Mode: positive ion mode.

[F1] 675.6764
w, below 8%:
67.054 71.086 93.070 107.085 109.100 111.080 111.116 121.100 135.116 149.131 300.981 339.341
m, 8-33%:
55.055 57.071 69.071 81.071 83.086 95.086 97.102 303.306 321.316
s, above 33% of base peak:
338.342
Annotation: Tentative composition C44H87N2O2+. Estimated probability 0.81. tR 11.5 min. Collision energy 40.
Peak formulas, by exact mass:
  55.055 C4H7+
  57.071 C4H9+
  67.054 C5H7+
  69.071 C5H9+
  71.086 C5H11+
  81.071 C6H9+
  83.086 C6H11+
  93.070 C7H9+
  95.086 C7H11+
  97.102 C7H13+
  111.080 C7H11O+
  303.306 C22H39+
  321.316 C22H41O+
  338.342 C22H44NO+

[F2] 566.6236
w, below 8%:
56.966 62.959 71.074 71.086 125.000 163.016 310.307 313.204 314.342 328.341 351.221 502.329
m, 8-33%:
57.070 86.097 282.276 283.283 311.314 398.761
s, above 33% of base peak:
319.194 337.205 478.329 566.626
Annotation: Tentative composition C38H80NO+. This spectrum alone may not be enough to confirm it. Some main peaks are unassigned, so the spectrum may be mixed. tR 11.5 min. Collision energy 40.

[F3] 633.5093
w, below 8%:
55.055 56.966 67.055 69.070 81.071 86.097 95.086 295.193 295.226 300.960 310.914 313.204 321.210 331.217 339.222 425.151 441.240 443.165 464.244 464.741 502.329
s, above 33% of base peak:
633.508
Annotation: By mass alone: 95.086 C7H11+, 86.097 C5H12N+, 81.071 C6H9+, 69.070 C5H9+, 67.055 C5H7+, 55.055 C4H7+. tR 11.5 min. Collision energy 40.

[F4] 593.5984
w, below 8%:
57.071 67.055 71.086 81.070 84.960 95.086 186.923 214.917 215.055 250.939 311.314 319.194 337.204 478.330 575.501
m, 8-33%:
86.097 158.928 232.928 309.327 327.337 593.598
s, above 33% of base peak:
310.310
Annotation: C38H77N2O2+; most likely C38H76N2O2 as [M+H]+. No structure assigned. Likely class: Fatty Acyls. Estimated probability 0.80. tR 11.6 min. Collision energy 40.
Peak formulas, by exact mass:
  57.071 C4H9+
  67.055 C5H7+
  81.070 C6H9+
  86.097 C5H12N+
  95.086 C7H11+
  309.327 C20H41N2+
  310.310 C20H40NO+
  327.337 C20H43N2O+
  593.598 C38H77N2O2+ (precursor)
Ranked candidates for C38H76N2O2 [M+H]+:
  CCCCCCCCCCCCCCCCCC(=O)NCCNC(=O)CCCCCCCCCCCCCCCCC: 48%
  CC(C)CCCCCCCCCCCCCCC(=O)NCCNC(=O)CCCCCCCCCCCCCCC(C)C: 9%
  not listed: 43%

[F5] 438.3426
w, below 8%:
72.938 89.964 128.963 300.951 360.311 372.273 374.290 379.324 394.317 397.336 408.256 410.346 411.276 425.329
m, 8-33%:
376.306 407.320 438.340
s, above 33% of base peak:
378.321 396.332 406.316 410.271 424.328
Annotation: Losses from the precursor: CH4O to 406.316, C2H2O to 396.332, C2H4O2 to 378.321. tR 11.6 min. Collision energy 40.

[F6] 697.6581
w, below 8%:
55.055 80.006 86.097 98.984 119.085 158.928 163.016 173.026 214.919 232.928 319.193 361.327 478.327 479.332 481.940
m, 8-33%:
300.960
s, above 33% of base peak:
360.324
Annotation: Tentative composition C44H86N2NaO2+. Another ion of the same compound would help confirm this. Estimated probability 0.80. tR 11.6 min. Collision energy 40.
Peak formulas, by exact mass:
  86.097 C5H12N+
  360.324 C22H43NNaO+

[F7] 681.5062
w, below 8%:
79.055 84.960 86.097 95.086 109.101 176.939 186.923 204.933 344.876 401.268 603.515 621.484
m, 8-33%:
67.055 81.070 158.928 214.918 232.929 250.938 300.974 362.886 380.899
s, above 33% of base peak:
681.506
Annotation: By mass alone: 109.101 C8H13+, 95.086 C7H11+, 86.097 C5H12N+, 81.070 C6H9+, 79.055 C6H7+, 67.055 C5H7+. tR 11.6 min. Collision energy 40.

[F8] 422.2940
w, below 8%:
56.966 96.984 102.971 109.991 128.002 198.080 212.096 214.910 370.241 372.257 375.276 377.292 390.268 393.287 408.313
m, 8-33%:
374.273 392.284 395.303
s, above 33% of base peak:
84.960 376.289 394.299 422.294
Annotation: Losses from the precursor: CO to 394.299, CH2O to 392.284, CH2O2 to 376.289. tR 11.6 min. Collision energy 40.

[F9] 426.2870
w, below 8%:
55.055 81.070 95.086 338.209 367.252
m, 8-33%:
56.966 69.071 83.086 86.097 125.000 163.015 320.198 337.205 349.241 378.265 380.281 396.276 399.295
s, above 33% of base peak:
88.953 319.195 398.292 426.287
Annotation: Losses from the precursor: CO to 398.292, CH2O to 396.276. By mass alone: 95.086 C7H11+, 86.097 C5H12N+, 83.086 C6H11+, 81.070 C6H9+, 69.071 C5H9+, 55.055 C4H7+. tR 11.6 min. Collision energy 40.

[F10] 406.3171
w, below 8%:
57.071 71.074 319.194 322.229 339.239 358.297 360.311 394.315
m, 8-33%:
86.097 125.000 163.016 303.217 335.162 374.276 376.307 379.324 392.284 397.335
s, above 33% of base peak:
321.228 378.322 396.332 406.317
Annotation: Losses from the precursor: CO to 378.322, CH2O to 376.307. By mass alone: 86.097 C5H12N+, 57.071 C4H9+. tR 11.6 min. Collision energy 40.

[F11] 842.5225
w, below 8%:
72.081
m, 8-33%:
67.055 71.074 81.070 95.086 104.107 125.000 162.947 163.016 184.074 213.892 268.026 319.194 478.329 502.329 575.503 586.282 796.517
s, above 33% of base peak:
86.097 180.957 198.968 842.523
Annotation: Losses from the precursor: CH2O2 to 796.517. By mass alone: 104.107 C5H14NO+, 95.086 C7H11+, 86.097 C5H12N+, 81.070 C6H9+, 72.081 C4H10N+, 67.055 C5H7+. tR 11.6 min. Collision energy 40.

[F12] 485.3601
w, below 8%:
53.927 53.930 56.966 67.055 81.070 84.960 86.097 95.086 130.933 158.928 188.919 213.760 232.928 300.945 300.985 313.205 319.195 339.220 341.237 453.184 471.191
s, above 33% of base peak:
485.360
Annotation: By mass alone: 95.086 C7H11+, 86.097 C5H12N+, 81.070 C6H9+, 67.055 C5H7+. tR 11.6 min. Collision energy 40.

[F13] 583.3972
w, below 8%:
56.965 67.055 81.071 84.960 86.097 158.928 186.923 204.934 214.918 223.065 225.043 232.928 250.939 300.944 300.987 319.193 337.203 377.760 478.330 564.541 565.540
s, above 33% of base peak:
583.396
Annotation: By mass alone: 86.097 C5H12N+, 67.055 C5H7+. tR 11.6 min. Collision energy 40.

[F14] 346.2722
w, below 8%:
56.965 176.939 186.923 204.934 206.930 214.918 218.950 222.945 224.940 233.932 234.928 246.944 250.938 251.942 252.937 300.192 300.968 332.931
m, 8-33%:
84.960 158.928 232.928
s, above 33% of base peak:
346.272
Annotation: Unknown. tR 11.6 min. Collision energy 40.

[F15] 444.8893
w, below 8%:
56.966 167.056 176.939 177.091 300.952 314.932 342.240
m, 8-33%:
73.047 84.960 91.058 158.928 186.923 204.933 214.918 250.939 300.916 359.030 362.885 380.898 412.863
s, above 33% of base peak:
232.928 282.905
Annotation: Reads as inorganic or metal-containing ion. Estimated probability 0.80. tR 11.6 min. Collision energy 40.

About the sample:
Source: Triticum aestivum
Instrument: Thermo Q Exactive HF-X Orbitrap
This injection: material: grain; strain: Zhengmai 7698; method: positive polarity, C18; extract: 80% methanol; sample source: wheat grains; cultivar: ZM7698
Title: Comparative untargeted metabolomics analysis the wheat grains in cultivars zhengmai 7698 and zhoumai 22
